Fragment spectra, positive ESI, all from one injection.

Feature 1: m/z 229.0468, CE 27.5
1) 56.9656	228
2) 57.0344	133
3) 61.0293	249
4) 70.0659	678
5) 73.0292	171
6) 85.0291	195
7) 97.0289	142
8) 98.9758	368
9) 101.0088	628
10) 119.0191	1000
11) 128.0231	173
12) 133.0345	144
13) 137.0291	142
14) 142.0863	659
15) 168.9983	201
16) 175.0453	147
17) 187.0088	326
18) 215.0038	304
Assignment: By mass alone: 97.0289 C5H5O2+, 85.0291 C4H5O2+, 73.0292 C3H5O2+, 70.0659 C4H8N+, 61.0293 C2H5O2+, 57.0344 C3H5O+. Often a marker: 70.0659 (proline immonium); isomers are possible.

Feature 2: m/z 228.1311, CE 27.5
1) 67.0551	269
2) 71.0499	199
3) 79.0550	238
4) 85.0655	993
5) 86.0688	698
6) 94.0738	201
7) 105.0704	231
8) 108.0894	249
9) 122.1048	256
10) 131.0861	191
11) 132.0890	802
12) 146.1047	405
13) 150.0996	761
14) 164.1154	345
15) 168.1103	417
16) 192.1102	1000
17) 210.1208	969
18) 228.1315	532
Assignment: Losses from the precursor: H2O to 210.1208, 2 H2O to 192.1102, C2H4O2 to 168.1103, CH2O2 + H2O to 164.1154. By mass alone: 85.0655 C5H9O+, 71.0499 C4H7O+.

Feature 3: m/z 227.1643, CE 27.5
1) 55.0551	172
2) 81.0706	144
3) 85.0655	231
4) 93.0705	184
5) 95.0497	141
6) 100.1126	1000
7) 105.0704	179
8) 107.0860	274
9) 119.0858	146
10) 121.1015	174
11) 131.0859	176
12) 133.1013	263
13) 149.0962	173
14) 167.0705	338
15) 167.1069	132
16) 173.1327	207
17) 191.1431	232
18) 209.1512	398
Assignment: Ion formula probably C13H23O3+. The call may need more than this one scan. Estimated probability 0.82.
Peak formulas, by exact mass: m/z 55.0551 C4H7+ | m/z 81.0706 C6H9+ | m/z 85.0655 C5H9O+ | m/z 93.0705 C7H9+ | m/z 95.0497 C6H7O+ | m/z 105.0704 C8H9+ | m/z 107.0860 C8H11+ | m/z 119.0858 C9H11+ | m/z 121.1015 C9H13+ | m/z 131.0859 C10H11+ loss of C3H12O3 | m/z 133.1013 C10H13+ loss of C3H10O3 | m/z 149.0962 C10H13O+ loss of C3H10O2 | m/z 167.1069 C10H15O2+ loss of C3H8O | m/z 173.1327 C13H17+ loss of 3 H2O | m/z 191.1431 C13H19O+ loss of 2 H2O

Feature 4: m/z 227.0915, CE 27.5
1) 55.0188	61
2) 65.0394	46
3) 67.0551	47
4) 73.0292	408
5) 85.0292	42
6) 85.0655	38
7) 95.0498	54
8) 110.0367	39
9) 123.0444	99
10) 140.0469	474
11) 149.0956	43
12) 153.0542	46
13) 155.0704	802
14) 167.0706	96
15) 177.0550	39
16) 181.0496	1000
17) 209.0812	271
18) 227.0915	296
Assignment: Tentatively COc1cc(C(=O)CCO)cc(OC)c1O (C11H14O5, [M+H]+). Class: Organooxygen compounds. Estimated probability 0.67.
Structure candidates for C11H14O5 [M+H]+, most likely first: COc1cc(C(=O)CCO)cc(OC)c1O: 0.67 | not listed: 0.33
Peak formulas, by exact mass: m/z 55.0188 C3H3O+ | m/z 65.0394 C5H5+ | m/z 67.0551 C5H7+ | m/z 73.0292 C3H5O2+ | m/z 85.0292 C4H5O2+ | m/z 95.0498 C6H7O+ | m/z 123.0444 C7H7O2+ | m/z 140.0469 C7H8O3+• | m/z 149.0956 C10H13O+ loss of CH2O4 | m/z 153.0542 C8H9O3+ loss of C3H6O2 | m/z 155.0704 C8H11O3+ loss of C3H4O2 | m/z 167.0706 C9H11O3+ loss of C2H4O2 | m/z 181.0496 C9H9O4+ loss of C2H6O | m/z 209.0812 C11H13O4+ loss of H2O | m/z 227.0915 C11H15O5+ precursor

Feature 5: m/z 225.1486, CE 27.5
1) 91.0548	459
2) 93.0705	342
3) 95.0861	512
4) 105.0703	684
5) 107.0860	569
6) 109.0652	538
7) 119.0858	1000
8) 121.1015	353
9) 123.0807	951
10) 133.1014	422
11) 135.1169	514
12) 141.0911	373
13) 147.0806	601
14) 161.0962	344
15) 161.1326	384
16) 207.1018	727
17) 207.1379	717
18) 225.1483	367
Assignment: Likely formula C13H20O3 ([M+H]+, ion C13H21O3+). Estimated probability 0.84.
Peak formulas, by exact mass: m/z 91.0548 C7H7+ | m/z 93.0705 C7H9+ | m/z 95.0861 C7H11+ | m/z 105.0703 C8H9+ | m/z 107.0860 C8H11+ | m/z 109.0652 C7H9O+ | m/z 119.0858 C9H11+ | m/z 121.1015 C9H13+ | m/z 123.0807 C8H11O+ | m/z 133.1014 C10H13+ loss of C3H8O3 | m/z 135.1169 C10H15+ loss of C3H6O3 | m/z 141.0911 C8H13O2+ loss of C5H8O | m/z 147.0806 C10H11O+ loss of C3H10O2 | m/z 161.0962 C11H13O+ loss of C2H8O2 | m/z 161.1326 C12H17+ loss of CH2O2 + H2O | m/z 207.1379 C13H19O2+ loss of H2O | m/z 225.1483 C13H21O3+ precursor

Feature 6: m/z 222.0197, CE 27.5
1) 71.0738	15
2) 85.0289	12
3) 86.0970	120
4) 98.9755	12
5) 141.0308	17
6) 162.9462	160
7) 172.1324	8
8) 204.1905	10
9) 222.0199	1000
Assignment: Likely choline sulfate, C[N+](C)(C)CCOS(=O)(=O)[O-] (C5H13NO4S, [M+K]+). Estimated probability 0.73.
Structure candidates for C5H13NO4S [M+K]+, most likely first: choline sulfate, C[N+](C)(C)CCOS(=O)(=O)[O-]: 0.73 | not listed: 0.27
Peak formulas, by exact mass: m/z 85.0289 C4H5O2+ | m/z 86.0970 C5H12N+ | m/z 98.9755 H3O4S+ | m/z 141.0308 C5H10KO2+ loss of H3NO2S | m/z 162.9462 C2H4KO4S+ loss of C3H9N | m/z 222.0199 C5H13KNO4S+ precursor

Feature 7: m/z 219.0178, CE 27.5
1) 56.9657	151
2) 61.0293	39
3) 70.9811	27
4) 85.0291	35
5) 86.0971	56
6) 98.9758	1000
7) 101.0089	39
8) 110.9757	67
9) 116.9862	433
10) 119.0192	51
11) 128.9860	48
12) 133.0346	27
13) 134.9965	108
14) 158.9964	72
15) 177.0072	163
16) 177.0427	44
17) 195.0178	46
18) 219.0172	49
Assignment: Losses from the precursor: C2H2O to 177.0072. Candidate ion formulas, none certain: C4H13O6P2+ (51% of fragment height). The first would be C4H12O6P2 as [M+H]+. Under C4H13O6P2+: fragment formulas: 177.0072 C2H11O5P2+, 158.9964 C2H9O4P2+, 134.9965 H9O4P2+, 128.9860 CH7O3P2+, 116.9862 H7O3P2+.

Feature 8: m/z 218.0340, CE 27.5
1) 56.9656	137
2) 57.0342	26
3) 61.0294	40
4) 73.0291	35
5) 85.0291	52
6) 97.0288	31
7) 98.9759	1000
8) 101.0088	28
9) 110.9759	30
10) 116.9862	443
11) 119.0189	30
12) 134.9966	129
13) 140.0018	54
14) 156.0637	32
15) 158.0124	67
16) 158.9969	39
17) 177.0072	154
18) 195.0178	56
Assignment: Reads as inorganic or metal-containing ion. Estimated probability 0.80.

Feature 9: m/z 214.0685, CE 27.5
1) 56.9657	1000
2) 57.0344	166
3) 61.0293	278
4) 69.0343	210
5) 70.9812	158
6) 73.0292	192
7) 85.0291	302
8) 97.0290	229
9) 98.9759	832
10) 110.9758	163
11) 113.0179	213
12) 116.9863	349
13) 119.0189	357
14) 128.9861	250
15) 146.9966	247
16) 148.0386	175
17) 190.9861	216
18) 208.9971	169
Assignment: By mass alone: 85.0291 C4H5O2+, 73.0292 C3H5O2+, 69.0343 C4H5O+, 61.0293 C2H5O2+, 57.0344 C3H5O+.

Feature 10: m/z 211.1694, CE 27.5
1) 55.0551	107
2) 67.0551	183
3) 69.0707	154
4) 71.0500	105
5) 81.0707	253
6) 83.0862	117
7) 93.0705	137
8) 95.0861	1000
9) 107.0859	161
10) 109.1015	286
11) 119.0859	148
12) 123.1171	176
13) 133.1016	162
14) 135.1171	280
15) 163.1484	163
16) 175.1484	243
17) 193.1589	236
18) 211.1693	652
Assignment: Likely the lipid FA 13:1;O (C13H24O3, [M+H-H2O]+). Estimated probability 0.72.
Peak formulas, by exact mass: m/z 55.0551 C4H7+ | m/z 67.0551 C5H7+ | m/z 69.0707 C5H9+ | m/z 71.0500 C4H7O+ | m/z 81.0707 C6H9+ | m/z 83.0862 C6H11+ | m/z 93.0705 C7H9+ | m/z 95.0861 C7H11+ | m/z 107.0859 C8H11+ | m/z 109.1015 C8H13+ | m/z 123.1171 C9H15+ loss of C4H8O2 | m/z 133.1016 C10H13+ loss of C3H10O2 | m/z 135.1171 C10H15+ loss of C3H8O2 | m/z 163.1484 C12H19+ loss of CH4O2 | m/z 175.1484 C13H19+ loss of 2 H2O | m/z 193.1589 C13H21O+ loss of H2O | m/z 211.1693 C13H23O2+ precursor

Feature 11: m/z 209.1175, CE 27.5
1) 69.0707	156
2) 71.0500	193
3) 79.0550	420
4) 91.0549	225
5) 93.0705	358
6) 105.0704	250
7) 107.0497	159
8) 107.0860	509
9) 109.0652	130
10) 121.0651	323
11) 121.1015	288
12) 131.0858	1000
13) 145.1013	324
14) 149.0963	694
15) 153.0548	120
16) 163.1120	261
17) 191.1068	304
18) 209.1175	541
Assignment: [M+H-H2O]+ of C12H18O4; a weak lead is 12-hydroxyjasmonic acid, O=C(O)CC1CCC(=O)C1CC=CCCO or something close to it. Estimated probability 0.64.
Structure candidates for C12H18O4 [M+H-H2O]+, most likely first: 12-hydroxyjasmonic acid, O=C(O)CC1CCC(=O)C1CC=CCCO: 0.23 | 4'-hydroxyjasmonic acid, CC(O)C=CCC1C(=O)CCC1CC(=O)O: 0.06 | not listed: 0.71
Peak formulas, by exact mass: m/z 69.0707 C5H9+ | m/z 71.0500 C4H7O+ | m/z 79.0550 C6H7+ | m/z 91.0549 C7H7+ | m/z 93.0705 C7H9+ | m/z 105.0704 C8H9+ | m/z 107.0497 C7H7O+ | m/z 107.0860 C8H11+ | m/z 109.0652 C7H9O+ | m/z 121.0651 C8H9O+ loss of C4H8O2 | m/z 121.1015 C9H13+ loss of C3H4O3 | m/z 131.0858 C10H11+ loss of C2H6O3 | m/z 145.1013 C11H13+ loss of CH2O2 + H2O | m/z 149.0963 C10H13O+ loss of C2H4O2 | m/z 153.0548 C8H9O3+ loss of C4H8 | m/z 163.1120 C11H15O+ loss of CH2O2 | m/z 191.1068 C12H15O2+ loss of H2O | m/z 209.1175 C12H17O3+ precursor

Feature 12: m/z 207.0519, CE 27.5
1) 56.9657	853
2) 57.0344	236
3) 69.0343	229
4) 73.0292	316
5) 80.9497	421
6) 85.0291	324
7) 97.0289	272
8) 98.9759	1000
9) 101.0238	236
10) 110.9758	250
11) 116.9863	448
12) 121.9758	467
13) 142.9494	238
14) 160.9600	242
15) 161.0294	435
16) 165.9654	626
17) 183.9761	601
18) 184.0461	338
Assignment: By mass alone: 101.0238 C4H5O3+, 97.0289 C5H5O2+, 85.0291 C4H5O2+, 73.0292 C3H5O2+, 69.0343 C4H5O+.

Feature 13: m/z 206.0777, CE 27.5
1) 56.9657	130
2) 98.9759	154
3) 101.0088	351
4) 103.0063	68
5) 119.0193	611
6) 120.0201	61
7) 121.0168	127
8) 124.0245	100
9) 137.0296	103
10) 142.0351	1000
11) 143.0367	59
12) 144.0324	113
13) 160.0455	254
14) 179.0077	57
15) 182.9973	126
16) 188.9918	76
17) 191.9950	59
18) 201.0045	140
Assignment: Probably not a sample metabolite as such: magnesium adduct ion, MgC8H12N3O2+. Estimated probability 0.63.

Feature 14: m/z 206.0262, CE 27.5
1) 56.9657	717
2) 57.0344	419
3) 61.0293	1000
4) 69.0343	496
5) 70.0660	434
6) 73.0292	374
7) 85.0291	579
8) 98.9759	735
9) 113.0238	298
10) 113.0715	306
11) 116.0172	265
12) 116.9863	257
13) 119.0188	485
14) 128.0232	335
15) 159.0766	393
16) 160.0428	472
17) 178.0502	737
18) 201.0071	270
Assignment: Unassigned.

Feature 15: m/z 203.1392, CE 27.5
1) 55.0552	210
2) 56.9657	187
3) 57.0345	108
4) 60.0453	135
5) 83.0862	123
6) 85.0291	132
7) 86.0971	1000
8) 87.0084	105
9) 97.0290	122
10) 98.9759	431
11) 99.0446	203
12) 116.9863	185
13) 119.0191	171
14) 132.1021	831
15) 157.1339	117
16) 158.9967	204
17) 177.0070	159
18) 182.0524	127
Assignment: Ion formula probably C9H19N2O3+. The call may need more than this one scan. Estimated probability 0.72.
Structure candidates for C9H18N2O3 [M+H]+, most likely first: Ala-Leu, CC(C)CC(NC(=O)C(C)N)C(=O)O: 0.23 | not listed: 0.77
Peak formulas, by exact mass: m/z 55.0552 C4H7+ | m/z 57.0345 C3H5O+ | m/z 60.0453 C2H6NO+ | m/z 83.0862 C6H11+ | m/z 85.0291 C4H5O2+ | m/z 86.0971 C5H12N+ | m/z 87.0084 C3H3O3+ | m/z 97.0290 C5H5O2+ | m/z 99.0446 C5H7O2+ | m/z 132.1021 C6H14NO2+ loss of C3H5NO | m/z 157.1339 C8H17N2O+ loss of CH2O2

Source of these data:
Source given for the study: Salix chienii
Acquired on: Q Exactive
Title: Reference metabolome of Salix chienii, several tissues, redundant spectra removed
